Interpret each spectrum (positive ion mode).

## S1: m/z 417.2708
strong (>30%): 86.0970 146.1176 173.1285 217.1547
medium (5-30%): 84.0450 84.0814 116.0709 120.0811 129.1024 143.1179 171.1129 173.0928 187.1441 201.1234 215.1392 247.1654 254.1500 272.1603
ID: Ion C19H37N4O6+, likely [M+H]+ of C19H36N4O6; structure open. Observed at 4.8 min.

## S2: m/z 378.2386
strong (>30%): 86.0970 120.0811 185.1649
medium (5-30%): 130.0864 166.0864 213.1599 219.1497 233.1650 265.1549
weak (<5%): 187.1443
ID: [M+H]+ of C20H31N3O4; a weak lead is Ile-Val-Phe, CCC(C)C(N)C(=O)NC(C(=O)NC(Cc1ccccc1)C(=O)O)C(C)C or something close to it. Class: Polypeptides. Observed at 4.8 min.
Chance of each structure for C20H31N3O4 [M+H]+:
Ile-Val-Phe, CCC(C)C(N)C(=O)NC(C(=O)NC(Cc1ccccc1)C(=O)O)C(C)C (0.13)
Leu-Val-Phe, CC(C)CC(N)C(=O)NC(C(=O)NC(Cc1ccccc1)C(=O)O)C(C)C (0.10)
Val-Leu-Phe, CC(C)CC(NC(=O)C(N)C(C)C)C(=O)NC(Cc1ccccc1)C(=O)O (0.07)
Val-Ile-Phe, CCC(C)C(NC(=O)C(N)C(C)C)C(=O)NC(Cc1ccccc1)C(=O)O (0.06)
none of these (0.64)

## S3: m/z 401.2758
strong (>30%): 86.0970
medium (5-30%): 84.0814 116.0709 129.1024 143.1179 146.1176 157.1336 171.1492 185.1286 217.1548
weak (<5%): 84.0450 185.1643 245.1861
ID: Ion C19H37N4O5+, likely [M+H]+ of C19H36N4O5; structure open. Observed at 4.8 min.

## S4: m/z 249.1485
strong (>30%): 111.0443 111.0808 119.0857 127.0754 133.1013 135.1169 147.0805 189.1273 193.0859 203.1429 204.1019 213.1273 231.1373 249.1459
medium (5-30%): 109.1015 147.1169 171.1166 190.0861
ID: Precursor loses H2O to 231.1373, 2 H2O to 213.1273, CH2O2 to 203.1429, C4H8 to 193.0859. Fragments with one fitting formula: 127.0754 C7H11O2+, 119.0857 C9H11+, 111.0808 C7H11O+. No confident formula. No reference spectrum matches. Observed at 4.8 min.

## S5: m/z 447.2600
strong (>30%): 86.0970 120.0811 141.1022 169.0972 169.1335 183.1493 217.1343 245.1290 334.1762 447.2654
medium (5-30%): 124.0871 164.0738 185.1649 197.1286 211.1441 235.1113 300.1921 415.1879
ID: Ion C23H35N4O5+, likely [M+H]+ of C23H34N4O5; structure open. Observed at 4.8 min.
Chance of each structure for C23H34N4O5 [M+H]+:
CC(C)CC(N)C(=O)N1CCCC1C(=O)NC(C)C(=O)NC(Cc1ccccc1)C(=O)O (in silico) (0.08)
CCC(C)C(N)C(=O)N1CCCC1C(=O)NC(C)C(=O)NC(Cc1ccccc1)C(=O)O (in silico) (0.04)
none of these (0.88)

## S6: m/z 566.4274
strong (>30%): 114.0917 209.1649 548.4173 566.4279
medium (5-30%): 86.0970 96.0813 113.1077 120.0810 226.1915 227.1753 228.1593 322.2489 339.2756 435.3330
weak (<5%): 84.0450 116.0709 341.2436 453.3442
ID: Precursor loses H2O to 548.4173. Tentatively O=C1CCCCCNC(=O)CCCCCNC(=O)CCCCCNC(=O)CCCCCNC(=O)CCCCCN1 (C30H55N5O5, [M+H]+). Observed at 4.8 min.
Chance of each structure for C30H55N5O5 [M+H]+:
O=C1CCCCCNC(=O)CCCCCNC(=O)CCCCCNC(=O)CCCCCNC(=O)CCCCCN1 (0.56)
none of these (0.44)

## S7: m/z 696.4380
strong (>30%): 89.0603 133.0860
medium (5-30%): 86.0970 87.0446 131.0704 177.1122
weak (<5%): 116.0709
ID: [M+NH4]+ of C30H62O16, probably HO-PEG15-OH, OCCOCCOCCOCCOCCOCCOCCOCCOCCOCCOCCOCCOCCOCCOCCO. Class: Organooxygen compounds. Observed at 4.8 min.
Chance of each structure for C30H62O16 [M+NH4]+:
HO-PEG15-OH, OCCOCCOCCOCCOCCOCCOCCOCCOCCOCCOCCOCCOCCOCCOCCO (0.87)
none of these (0.13)

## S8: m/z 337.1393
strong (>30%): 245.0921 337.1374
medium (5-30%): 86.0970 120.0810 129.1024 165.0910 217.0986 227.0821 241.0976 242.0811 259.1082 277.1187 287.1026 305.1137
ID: Precursor loses CH4O to 305.1137. Ion formula probably C16H21N2O6+. Observed at 4.8 min.

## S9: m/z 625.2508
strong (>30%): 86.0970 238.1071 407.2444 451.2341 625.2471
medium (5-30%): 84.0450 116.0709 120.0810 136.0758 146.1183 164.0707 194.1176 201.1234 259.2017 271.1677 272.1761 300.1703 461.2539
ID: Fragments with one fitting formula: 136.0758 C8H10NO+, 120.0810 C8H10N+, 116.0709 C5H10NO2+. No confident formula. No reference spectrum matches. Observed at 4.9 min.

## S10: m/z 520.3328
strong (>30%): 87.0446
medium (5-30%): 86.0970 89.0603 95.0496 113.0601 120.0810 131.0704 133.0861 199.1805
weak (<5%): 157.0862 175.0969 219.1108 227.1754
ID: [M+NH4]+ of C22H46O12; probably undecaethylene glycol, OCCOCCOCCOCCOCCOCCOCCOCCOCCOCCOCCO or a near isomer. Class: Organooxygen compounds. Observed at 4.9 min.
Chance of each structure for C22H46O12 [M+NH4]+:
undecaethylene glycol, OCCOCCOCCOCCOCCOCCOCCOCCOCCOCCOCCO (0.42)
none of these (0.58)

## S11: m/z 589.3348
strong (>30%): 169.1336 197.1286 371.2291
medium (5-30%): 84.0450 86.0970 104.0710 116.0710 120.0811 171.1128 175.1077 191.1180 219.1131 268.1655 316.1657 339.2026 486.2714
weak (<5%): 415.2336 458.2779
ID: Fragments with one fitting formula: 169.1336 C9H17N2O+, 120.0811 C8H10N+, 116.0710 C5H10NO2+. No confident formula. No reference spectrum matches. Observed at 4.9 min.

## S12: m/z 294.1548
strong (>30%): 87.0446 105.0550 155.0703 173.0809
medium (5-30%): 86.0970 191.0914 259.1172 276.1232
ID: Tentatively 3R-[3R-(3R-Hydroxybutyryloxy)-butyryloxy)buteric acid, CC(O)CC(=O)OC(C)CC(=O)OC(C)CC(=O)O (C12H20O7, [M+NH4]+). Class: Carboxylic acids and derivatives. Observed at 4.9 min.
Chance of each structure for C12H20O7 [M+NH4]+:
3R-[3R-(3R-Hydroxybutyryloxy)-butyryloxy)buteric acid, CC(O)CC(=O)OC(C)CC(=O)OC(C)CC(=O)O (0.70)
none of these (0.30)

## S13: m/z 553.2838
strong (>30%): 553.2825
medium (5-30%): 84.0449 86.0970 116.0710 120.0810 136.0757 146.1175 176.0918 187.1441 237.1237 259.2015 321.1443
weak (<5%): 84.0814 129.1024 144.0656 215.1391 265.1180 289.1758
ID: Ion formula probably C24H42N4NaO9+. This ion alone may not settle the call. Observed at 4.9 min.

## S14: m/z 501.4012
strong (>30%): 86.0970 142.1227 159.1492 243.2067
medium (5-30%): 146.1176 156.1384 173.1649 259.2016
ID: Fragments with one fitting formula: 159.1492 C8H19N2O+, 146.1176 C7H16NO2+, 142.1227 C8H16NO+. No confident formula. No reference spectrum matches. Observed at 4.9 min.

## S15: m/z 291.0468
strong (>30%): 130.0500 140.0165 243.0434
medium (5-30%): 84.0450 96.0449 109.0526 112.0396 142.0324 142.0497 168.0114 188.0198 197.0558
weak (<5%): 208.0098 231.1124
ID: Precursor loses CH4S to 243.0434. Ion C10H15N2O4S2+, likely [M+H]+ of C10H14N2O4S2; structure open. Class: Carboxylic acids and derivatives. Observed at 5.0 min.

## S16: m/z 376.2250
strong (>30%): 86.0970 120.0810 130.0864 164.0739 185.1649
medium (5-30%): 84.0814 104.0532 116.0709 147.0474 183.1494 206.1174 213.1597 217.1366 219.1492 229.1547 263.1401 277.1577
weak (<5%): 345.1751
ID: Ion C17H34N3O4S+, likely [M+H]+ of C17H33N3O4S; structure open. Observed at 5.0 min.

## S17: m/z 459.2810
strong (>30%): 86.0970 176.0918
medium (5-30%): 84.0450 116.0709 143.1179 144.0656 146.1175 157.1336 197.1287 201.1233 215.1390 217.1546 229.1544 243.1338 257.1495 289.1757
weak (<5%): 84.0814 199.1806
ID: Ion formula probably C21H39N4O7+. Observed at 5.0 min.

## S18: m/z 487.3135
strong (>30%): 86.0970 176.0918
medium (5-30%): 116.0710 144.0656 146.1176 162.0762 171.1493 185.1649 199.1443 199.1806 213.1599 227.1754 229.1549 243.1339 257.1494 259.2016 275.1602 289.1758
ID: Ion formula probably C23H43N4O7+. Observed at 5.0 min.

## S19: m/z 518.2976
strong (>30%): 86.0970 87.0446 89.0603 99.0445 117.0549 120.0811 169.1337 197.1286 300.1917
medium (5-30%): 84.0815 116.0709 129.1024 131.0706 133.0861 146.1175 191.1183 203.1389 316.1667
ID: Fragments with one fitting formula: 169.1337 C9H17N2O+, 120.0811 C8H10N+, 99.0445 C5H7O2+. No confident formula. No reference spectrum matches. Observed at 5.0 min.

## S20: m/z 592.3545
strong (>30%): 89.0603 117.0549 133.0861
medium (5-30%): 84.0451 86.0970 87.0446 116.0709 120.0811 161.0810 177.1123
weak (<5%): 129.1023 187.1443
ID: [M+NH4]+ of C25H50O14, probably COC(=O)COCCOCCOCCOCCOCCOCCOCCOCCOCCOCCOCCO. Class: Carboxylic acids and derivatives. Observed at 5.1 min.
Chance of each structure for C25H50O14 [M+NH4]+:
COC(=O)COCCOCCOCCOCCOCCOCCOCCOCCOCCOCCOCCO (0.70)
none of these (0.30)

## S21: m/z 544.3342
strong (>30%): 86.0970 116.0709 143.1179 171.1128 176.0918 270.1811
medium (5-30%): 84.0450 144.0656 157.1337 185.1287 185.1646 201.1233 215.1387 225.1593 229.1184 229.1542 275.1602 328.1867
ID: Ion C25H46N5O8+, likely [M+H]+ of C25H45N5O8; structure open. A better scan would help confirm this. Observed at 5.2 min.

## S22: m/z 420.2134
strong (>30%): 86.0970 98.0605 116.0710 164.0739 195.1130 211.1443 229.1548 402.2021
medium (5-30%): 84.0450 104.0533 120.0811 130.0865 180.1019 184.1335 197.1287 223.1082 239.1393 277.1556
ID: Fragments with one fitting formula: 120.0811 C8H10N+, 116.0710 C5H10NO2+, 98.0605 C5H8NO+. Candidate ion formulas, none certain: C21H30N3O6+ 0.15. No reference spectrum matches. Observed at 5.2 min.

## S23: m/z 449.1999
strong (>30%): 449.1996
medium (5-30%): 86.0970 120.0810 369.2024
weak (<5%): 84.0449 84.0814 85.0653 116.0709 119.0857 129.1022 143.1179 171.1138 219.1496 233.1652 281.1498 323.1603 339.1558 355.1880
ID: Fragments with one fitting formula: 129.1022 C6H13N2O+, 120.0810 C8H10N+, 116.0709 C5H10NO2+. No confident formula. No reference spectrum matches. Observed at 5.2 min.

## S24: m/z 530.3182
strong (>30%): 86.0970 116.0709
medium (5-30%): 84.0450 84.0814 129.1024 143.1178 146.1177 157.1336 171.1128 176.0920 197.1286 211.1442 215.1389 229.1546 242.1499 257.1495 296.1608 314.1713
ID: Fragments with one fitting formula: 146.1177 C7H16NO2+, 143.1178 C7H15N2O+, 116.0709 C5H10NO2+. No confident formula. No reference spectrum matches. Observed at 5.2 min.

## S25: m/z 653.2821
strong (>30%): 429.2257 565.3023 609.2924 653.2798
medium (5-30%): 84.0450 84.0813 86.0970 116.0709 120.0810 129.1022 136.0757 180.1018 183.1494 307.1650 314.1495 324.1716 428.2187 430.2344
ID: Precursor loses CO2 to 609.2924. Fragments with one fitting formula: 136.0757 C8H10NO+, 120.0810 C8H10N+, 116.0709 C5H10NO2+. No confident formula. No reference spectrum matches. Observed at 5.3 min.

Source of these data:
Source given for the study: environmental samples
MS platform: Q Exactive
Method: IODA acquisition, positive mode
Material: seawater dissolved organic matter
Title: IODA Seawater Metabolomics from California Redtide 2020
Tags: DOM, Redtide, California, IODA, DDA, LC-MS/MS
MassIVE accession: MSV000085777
